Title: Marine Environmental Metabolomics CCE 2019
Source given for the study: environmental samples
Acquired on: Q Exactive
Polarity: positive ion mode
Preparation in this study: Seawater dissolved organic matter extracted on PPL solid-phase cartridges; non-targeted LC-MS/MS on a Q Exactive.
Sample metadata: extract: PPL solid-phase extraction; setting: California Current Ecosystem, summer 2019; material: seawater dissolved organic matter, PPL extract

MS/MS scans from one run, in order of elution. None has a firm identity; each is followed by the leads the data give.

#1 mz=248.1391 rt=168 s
160.0757, 1.00 "C10H10NO+"
177.1023, 0.49 "C10H13N2O+"
248.1384, 0.47 "precursor"
159.0917, 0.27 "C10H11N2+"
219.1126, 0.12 "C12H15N2O2+"
201.1022, 0.10 "C12H13N2O+"
230.1306, 0.07
132.0810, 0.04 "C9H10N+"
231.1129, 0.03
186.1128, 0.03
132.0446, 0.02
188.0702, 0.02
Call: Tentatively 3-amino-N-[2-(5-hydroxy-1H-indol-3-yl)ethyl]propanamide, NCCC(=O)NCCc1c[nH]c2ccc(O)cc12 (C13H17N3O2, [M+H]+). Likely class: Indoles and derivatives. (p = 0.69).
Chance of each structure for C13H17N3O2 [M+H]+: 3-amino-N-[2-(5-hydroxy-1H-indol-3-yl)ethyl]propanamide, NCCC(=O)NCCc1c[nH]c2ccc(O)cc12, p=69%; not listed, p=31%

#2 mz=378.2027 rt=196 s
233.1286, 1.00 "C13H17N2O2+"
136.0758, 0.63 "C8H10NO+"
261.1236, 0.33 "C14H17N2O3+"
281.1495, 0.26 "C14H21N2O4+"
360.1492, 0.05
297.0970, 0.05
325.0913, 0.04
325.1283, 0.03
280.1910, 0.03
251.0907, 0.03
264.1234, 0.03
235.1452, 0.03
121.0649, 0.03
361.1397, 0.03
315.1041, 0.03
343.0956, 0.02
279.1348, 0.02
279.0863, 0.02
307.1172, 0.02
360.1050, 0.02
332.1144, 0.02
119.0495, 0.02
342.1361, 0.02
Call: [M+H]+ of C19H27N3O5; a weak lead is Pro-Tyr-Val, CC(C)C(NC(=O)C(Cc1ccc(O)cc1)NC(=O)C1CCCN1)C(=O)O or something close to it. (p = 0.51)

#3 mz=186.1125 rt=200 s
168.1018, 1.00 "C9H14NO2+"
140.1070, 0.88 "C8H14NO+"
98.0605, 0.53 "C5H8NO+"
126.0915, 0.13 "C7H12NO+"
86.0606, 0.11 "C4H8NO+"
109.0651, 0.04
186.1128, 0.04 "precursor"
112.0760, 0.02
Call: Likely formula C9H15NO3 ([M+H]+, ion C9H16NO3+). (p = 0.77)

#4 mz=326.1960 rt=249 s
280.1541, 1.00 "C15H22NO4+"
176.0919, 0.50 "C7H14NO4+"
93.0704, 0.31 "C7H9+"
326.1976, 0.28 "precursor"
309.1343, 0.27
80.0501, 0.22 "C5H6N+"
140.0706, 0.22 "C7H10NO2+"
175.1119, 0.21 "C12H15O+"
203.1068, 0.20
308.1133, 0.20
291.1227, 0.20
133.1013, 0.18
95.0860, 0.17 "C7H11+"
207.1380, 0.17 "C13H19O2+"
161.0961, 0.17 "C11H13O+"
202.1224, 0.16
81.0705, 0.16 "C6H9+"
308.1497, 0.16
262.1440, 0.16 "C15H20NO3+"
166.0861, 0.15 "C9H12NO2+"
263.1277, 0.13 "C15H19O4+"
248.1278, 0.12 "C14H18NO3+"
245.1171, 0.12 "C15H17O3+"
116.0710, 0.12 "C5H10NO2+"
88.0399, 0.11 "C3H6NO2+"
98.0605, 0.10 "C5H8NO+"
273.1121, 0.10
220.1329, 0.10 "C13H18NO2+"
262.1090, 0.10
119.0857, 0.10 "C9H11+"
234.1485, 0.09
147.1167, 0.09 "C11H15+"
205.1225, 0.09 "C13H17O2+"
217.1219, 0.09
280.1202, 0.09
157.1012, 0.08
Call: Ion formula probably C17H28NO5+. (p = 0.84)

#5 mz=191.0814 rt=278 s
191.0817, 1.00 "precursor"
173.0713, 0.11 "C10H9N2O+"
145.1011, 0.05
145.0761, 0.05 "C9H9N2+"
118.0653, 0.04 "C8H8N+"
131.0857, 0.03
91.0546, 0.03 "C7H7+"
83.0861, 0.03
173.0944, 0.02
163.0753, 0.02
117.0702, 0.02 "C9H9+"
105.0703, 0.02 "C8H9+"
145.0648, 0.02
107.0860, 0.02 "C8H11+"
119.0856, 0.02 "C9H11+"
149.0963, 0.02
163.1116, 0.02
135.0804, 0.02 "C9H11O+"
176.0949, 0.02
93.0703, 0.01 "C7H9+"
133.1012, 0.01
135.1168, 0.01
121.1012, 0.01
121.0650, 0.01 "C8H9O+"
116.0498, 0.01 "C8H6N+"
149.0598, 0.01 "C9H9O2+"
101.0966, 0.01
147.0806, 0.01
147.1168, 0.01
176.1310, 0.01
173.1328, 0.01
162.0788, 0.01
163.0872, 0.01 "C9H11N2O+"
99.0444, 0.01 "C5H7O2+"
135.0444, 0.01 "C8H7O2+"
95.0859, 0.01 "C7H11+"
Call: Likely formula C10H10N2O2 ([M+H]+, ion C10H11N2O2+). (p = 0.72)

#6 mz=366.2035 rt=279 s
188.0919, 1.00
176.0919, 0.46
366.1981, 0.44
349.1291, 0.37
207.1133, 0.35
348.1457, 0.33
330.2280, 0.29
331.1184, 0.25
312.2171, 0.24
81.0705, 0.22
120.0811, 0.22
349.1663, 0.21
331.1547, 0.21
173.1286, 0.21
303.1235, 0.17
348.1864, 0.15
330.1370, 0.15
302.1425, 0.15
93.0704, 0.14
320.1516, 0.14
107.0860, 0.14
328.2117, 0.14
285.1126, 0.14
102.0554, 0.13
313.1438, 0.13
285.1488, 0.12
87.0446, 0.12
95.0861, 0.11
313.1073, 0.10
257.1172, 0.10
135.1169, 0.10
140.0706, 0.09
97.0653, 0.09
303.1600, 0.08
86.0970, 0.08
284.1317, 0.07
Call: Precursor loses HCl to 330.2280. Low-mass fragments fit 173.1286 C8H17N2O2+, 140.0706 C7H10NO2+, 135.1169 C10H15+, 120.0811 C8H10N+, 107.0860 C8H11+, 102.0554 C4H8NO2+, 97.0653 C6H9O+, 95.0861 C7H11+, 93.0704 C7H9+, 87.0446 C4H7O2+, 86.0970 C5H12N+, 81.0705 C6H9+. Commonly read as 120.0811 (phenylalanine immonium), though other structures fit.

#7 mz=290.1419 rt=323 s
290.1403, 1.00 "precursor"
123.1171, 0.91 "C9H15+"
81.0705, 0.89 "C6H9+"
151.1118, 0.84 "C10H15O+"
129.0911, 0.60 "C7H13O2+"
109.1017, 0.50 "C8H13+"
255.1232, 0.38
133.1012, 0.37
95.0495, 0.36 "C6H7O+"
155.1067, 0.36 "C9H15O2+"
272.1305, 0.35
122.0271, 0.34 "C3H8NO2S+"
107.0859, 0.33 "C8H11+"
169.1223, 0.33 "C10H17O2+"
121.1014, 0.27
93.0705, 0.24 "C7H9+"
244.0960, 0.22
209.1167, 0.20
254.2113, 0.20
95.0860, 0.20 "C7H11+"
145.1012, 0.19
244.1360, 0.19
109.0651, 0.18 "C7H9O+"
237.1120, 0.18
272.0937, 0.18
111.0807, 0.18 "C7H11O+"
105.0702, 0.17 "C8H9+"
125.0964, 0.17 "C8H13O+"
83.0861, 0.17 "C6H11+"
227.1281, 0.16 "C12H19O4+"
177.0910, 0.15 "C11H13O2+"
230.1162, 0.15
135.1170, 0.14 "C10H15+"
119.0856, 0.14 "C9H11+"
149.0960, 0.14 "C10H13O+"
97.0654, 0.14 "C6H9O+"
Call: Likely formula C13H23NO4S ([M+H]+, ion C13H24NO4S+). (p = 0.84)

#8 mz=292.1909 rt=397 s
256.2271, 1.00
254.2114, 0.51
238.2164, 0.46
292.1910, 0.45 "precursor"
177.1638, 0.40 "C13H21+"
85.0654, 0.39 "C5H9O+"
247.1328, 0.26 "C15H19O3+"
95.0860, 0.23 "C7H11+"
274.1863, 0.20
81.0705, 0.18 "C6H9+"
274.1470, 0.17
190.1317, 0.17
93.0705, 0.16 "C7H9+"
275.1289, 0.16
121.1014, 0.16
191.1796, 0.15 "C14H23+"
119.0857, 0.15 "C9H11+"
86.0687, 0.15
139.1113, 0.15 "C9H15O+"
107.0858, 0.14 "C8H11+"
109.0288, 0.13 "C6H5O2+"
109.1018, 0.12 "C8H13+"
133.1015, 0.12
135.1171, 0.12 "C10H15+"
209.1901, 0.11 "C14H25O+"
246.1491, 0.11 "C15H20NO2+"
189.1278, 0.09 "C13H17O+"
105.0702, 0.09 "C8H9+"
145.1007, 0.09
195.1745, 0.09 "C13H23O+"
124.0759, 0.09 "C7H10NO+"
246.1168, 0.08
137.0962, 0.08 "C9H13O+"
274.1129, 0.08
257.1177, 0.08
229.1223, 0.08 "C15H17O2+"
Call: Ion formula probably C17H26NO3+. (p = 0.87)

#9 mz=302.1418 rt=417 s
264.2516, 1.00
126.0222, 0.93 "C2H8NO3S+"
177.1275, 0.86 "C12H17O+"
135.1169, 0.75 "C10H15+"
93.0704, 0.67 "C7H9+"
84.0814, 0.51 "C5H10N+"
302.1422, 0.39 "precursor"
149.1325, 0.37 "C11H17+"
107.0859, 0.33 "C8H11+"
81.0705, 0.31 "C6H9+"
159.1169, 0.27 "C12H15+"
95.0861, 0.25 "C7H11+"
133.1014, 0.24
85.0846, 0.21
98.0969, 0.20 "C6H12N+"
79.0548, 0.20 "C6H7+"
135.0805, 0.17 "C9H11O+"
104.1074, 0.15 "C5H14NO+"
91.0548, 0.13 "C7H7+"
119.0858, 0.11 "C9H11+"
121.1015, 0.10
105.0703, 0.10 "C8H9+"
131.0862, 0.10 "C10H11+"
99.1001, 0.10
249.1479, 0.10
267.1597, 0.10
117.0698, 0.09 "C9H9+"
199.0963, 0.08 "C10H15O4+"
95.0496, 0.08 "C6H7O+"
184.0737, 0.07
284.1315, 0.07 "C14H22NO3S+"
121.0650, 0.07 "C8H9O+"
231.1376, 0.06
97.0652, 0.06 "C6H9O+"
149.0962, 0.06 "C10H13O+"
82.0738, 0.06
Call: The ion is C14H24NO4S+. (p = 0.99)

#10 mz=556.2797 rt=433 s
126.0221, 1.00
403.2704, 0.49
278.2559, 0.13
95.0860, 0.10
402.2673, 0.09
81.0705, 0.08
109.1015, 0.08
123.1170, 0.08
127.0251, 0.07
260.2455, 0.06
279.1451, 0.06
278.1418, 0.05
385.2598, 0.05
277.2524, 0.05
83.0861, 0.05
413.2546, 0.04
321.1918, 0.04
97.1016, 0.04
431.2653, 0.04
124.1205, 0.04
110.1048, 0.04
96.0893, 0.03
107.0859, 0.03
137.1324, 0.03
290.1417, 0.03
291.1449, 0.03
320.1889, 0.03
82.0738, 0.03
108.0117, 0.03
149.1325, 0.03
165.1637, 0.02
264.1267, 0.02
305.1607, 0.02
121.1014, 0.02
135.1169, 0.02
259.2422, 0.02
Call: Ion formula probably C24H47N2O8S2+. The selected precursor is its M+1 isotope peak. (p = 0.71)

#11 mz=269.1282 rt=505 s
269.1288, 1.00 "precursor"
252.1675, 0.18
212.0944, 0.11 "C13H12N2O+•"
234.1570, 0.09
251.1638, 0.08
107.0860, 0.07 "C8H11+"
125.0962, 0.07 "C8H13O+"
241.1336, 0.06 "C15H17N2O+"
173.0961, 0.06 "C12H13O+"
213.1027, 0.05 "C13H13N2O+"
241.1593, 0.05
109.1016, 0.05 "C8H13+"
233.1541, 0.05
95.0860, 0.04 "C7H11+"
81.0706, 0.04 "C6H9+"
137.0962, 0.04 "C9H13O+"
121.1014, 0.04
254.1048, 0.04 "C15H14N2O2+•"
240.0900, 0.04 "C14H12N2O2+•"
223.1667, 0.04
105.0702, 0.04 "C8H9+"
133.1012, 0.04
226.1102, 0.04 "C14H14N2O+•"
145.1011, 0.04
240.1255, 0.03 "C15H16N2O+•"
93.0704, 0.03 "C7H9+"
163.1122, 0.03
119.0855, 0.03 "C9H11+"
136.1206, 0.03
159.1173, 0.03 "C12H15+"
205.1580, 0.03
111.0444, 0.03 "C6H7O2+"
135.1169, 0.03
131.0860, 0.03 "C10H11+"
187.1108, 0.03
123.0808, 0.03 "C8H11O+"
Call: Likely formula C16H16N2O2 ([M+H]+, ion C16H17N2O2+). A better scan would help confirm this. (p = 0.79)

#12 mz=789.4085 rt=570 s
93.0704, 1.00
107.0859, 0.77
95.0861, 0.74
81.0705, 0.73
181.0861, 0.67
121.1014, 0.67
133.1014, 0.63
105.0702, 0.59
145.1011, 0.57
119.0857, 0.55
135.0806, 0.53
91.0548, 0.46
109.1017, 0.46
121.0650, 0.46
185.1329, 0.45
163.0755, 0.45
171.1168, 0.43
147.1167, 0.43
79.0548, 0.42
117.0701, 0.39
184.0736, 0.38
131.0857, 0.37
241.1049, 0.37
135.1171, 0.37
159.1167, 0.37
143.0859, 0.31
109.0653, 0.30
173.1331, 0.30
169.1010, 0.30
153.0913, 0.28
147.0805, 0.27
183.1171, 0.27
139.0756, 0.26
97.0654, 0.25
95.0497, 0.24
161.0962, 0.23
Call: Low-mass fragments fit 173.1331 C13H17+, 171.1168 C13H15+, 161.0962 C11H13O+, 147.0805 C10H11O+, 143.0859 C11H11+, 135.1171 C10H15+, 135.0806 C9H11O+, 131.0857 C10H11+, 121.0650 C8H9O+, 119.0857 C9H11+, 117.0701 C9H9+, 109.1017 C8H13+, 109.0653 C7H9O+, 107.0859 C8H11+, 105.0702 C8H9+, 97.0654 C6H9O+, 95.0861 C7H11+, 95.0497 C6H7O+, 93.0704 C7H9+, 91.0548 C7H7+, 81.0705 C6H9+, 79.0548 C6H7+. Commonly read as 91.0548 (benzyl or tropylium), though other structures fit.

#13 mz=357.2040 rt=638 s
357.2038, 1.00 "precursor"
215.1431, 0.93 "C15H19O+"
149.0962, 0.71 "C10H13O+"
297.1849, 0.30 "C20H25O2+"
175.0754, 0.28 "C11H11O2+"
121.1015, 0.22
119.0858, 0.14 "C9H11+"
109.1014, 0.13 "C8H13+"
95.0861, 0.13 "C7H11+"
93.0705, 0.13 "C7H9+"
81.0705, 0.12 "C6H9+"
91.0547, 0.12 "C7H7+"
107.0860, 0.12 "C8H11+"
133.1012, 0.12
95.0495, 0.10 "C6H7O+"
131.0855, 0.10 "C10H11+"
173.0966, 0.09 "C12H13O+"
105.0702, 0.09 "C8H9+"
145.1013, 0.09
109.0652, 0.08 "C7H9O+"
157.1012, 0.07
79.0549, 0.07 "C6H7+"
171.1167, 0.06 "C13H15+"
135.1169, 0.06 "C10H15+"
129.0702, 0.06 "C10H9+"
135.0806, 0.06 "C9H11O+"
143.0859, 0.06 "C11H11+"
123.0805, 0.05 "C8H11O+"
173.1324, 0.05 "C13H17+"
161.1328, 0.05 "C12H17+"
147.1170, 0.05 "C11H15+"
339.2331, 0.05
83.0861, 0.05 "C6H11+"
147.0806, 0.05 "C10H11O+"
255.1746, 0.05 "C18H23O+"
117.0703, 0.04 "C9H9+"
Call: Likely formula C20H30O4 ([M+Na]+, ion C20H30NaO4+). Another ion of the same compound would help confirm this. (p = 0.79)

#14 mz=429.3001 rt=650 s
111.0809, 1.00 "C7H11O+"
189.1274, 0.42 "C13H17O+"
81.0706, 0.36 "C6H9+"
157.1012, 0.36
133.1012, 0.21
85.0654, 0.21 "C5H9O+"
79.0548, 0.19 "C6H7+"
107.0861, 0.19 "C8H11+"
397.2734, 0.16
95.0860, 0.16 "C7H11+"
109.1018, 0.14 "C8H13+"
121.1015, 0.14
119.0858, 0.14 "C9H11+"
109.0653, 0.14 "C7H9O+"
149.0960, 0.13 "C10H13O+"
93.0703, 0.12 "C7H9+"
95.0500, 0.12 "C6H7O+"
142.0779, 0.12 "C11H10+•"
207.1383, 0.11 "C13H19O2+"
151.0756, 0.11 "C9H11O2+"
105.0704, 0.11 "C8H9+"
123.0808, 0.11 "C8H11O+"
159.1174, 0.10 "C12H15+"
221.1539, 0.10 "C14H21O2+"
147.0806, 0.10 "C10H11O+"
161.0961, 0.10 "C11H13O+"
135.0808, 0.09 "C9H11O+"
145.1014, 0.09
173.1329, 0.09 "C13H17+"
163.1119, 0.09 "C11H15O+"
173.0969, 0.09 "C12H13O+"
165.0914, 0.09 "C10H13O2+"
131.0860, 0.08 "C10H11+"
135.1171, 0.08 "C10H15+"
393.2800, 0.08 "C27H37O2+"
171.1170, 0.08 "C13H15+"
Call: Likely formula C27H40O4 ([M+H]+, ion C27H41O4+). (p = 0.85)
